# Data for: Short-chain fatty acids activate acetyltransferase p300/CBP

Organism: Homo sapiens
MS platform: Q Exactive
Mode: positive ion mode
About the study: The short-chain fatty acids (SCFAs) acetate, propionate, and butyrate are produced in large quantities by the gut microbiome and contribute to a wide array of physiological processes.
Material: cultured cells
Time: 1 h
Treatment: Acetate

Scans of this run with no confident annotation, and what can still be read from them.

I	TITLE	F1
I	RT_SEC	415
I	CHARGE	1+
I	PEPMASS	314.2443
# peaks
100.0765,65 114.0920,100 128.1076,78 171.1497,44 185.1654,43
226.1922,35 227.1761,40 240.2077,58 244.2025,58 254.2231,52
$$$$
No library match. Ranked ion formulas (unconfirmed): C16H32N3O3+ (score 0.18, explains 91%). Precursor loses C2H4O2 to 254.2231. By mass alone: 171.1497 C9H19N2O+, 128.1076 C7H14NO+, 114.0920 C6H12NO+, 100.0765 C5H10NO+.

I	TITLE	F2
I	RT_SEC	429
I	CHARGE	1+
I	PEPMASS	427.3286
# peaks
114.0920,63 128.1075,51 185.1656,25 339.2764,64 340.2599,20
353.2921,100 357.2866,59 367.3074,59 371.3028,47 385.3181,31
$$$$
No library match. Ranked ion formulas (unconfirmed): C22H43N4O4+ (score 0.09, explains 78%). Precursor loses C2H2O to 385.3181, C2H4O2 to 367.3074. By mass alone: 128.1075 C7H14NO+, 114.0920 C6H12NO+.

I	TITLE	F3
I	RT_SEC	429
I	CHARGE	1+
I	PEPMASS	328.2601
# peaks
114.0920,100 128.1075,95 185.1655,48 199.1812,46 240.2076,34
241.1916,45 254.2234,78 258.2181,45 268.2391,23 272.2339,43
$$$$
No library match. Ranked ion formulas (unconfirmed): C17H34N3O3+ (score 0.30, explains 81%). Precursor loses C2H4O2 to 268.2391. By mass alone: 128.1075 C7H14NO+, 114.0920 C6H12NO+.

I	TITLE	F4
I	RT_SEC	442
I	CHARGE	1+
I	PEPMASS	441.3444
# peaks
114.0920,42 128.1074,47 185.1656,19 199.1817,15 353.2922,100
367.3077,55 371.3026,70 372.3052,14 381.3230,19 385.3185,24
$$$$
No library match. Ranked ion formulas (unconfirmed): C23H45N4O4+ (score 0.17, explains 82%). Precursor loses C2H4O2 to 381.3230. By mass alone: 128.1074 C7H14NO+, 114.0920 C6H12NO+.

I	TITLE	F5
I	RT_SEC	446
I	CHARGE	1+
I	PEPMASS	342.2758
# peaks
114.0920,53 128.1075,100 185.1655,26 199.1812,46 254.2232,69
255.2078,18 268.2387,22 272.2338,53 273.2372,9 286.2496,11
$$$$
Main product ions: 254.2232 C14H28N3O+, 128.1075 C7H14NO+. Likely formula C18H35N3O3 ([M+H]+, ion C18H36N3O3+). Likely class: Fatty Acyls. Estimated probability 0.86.
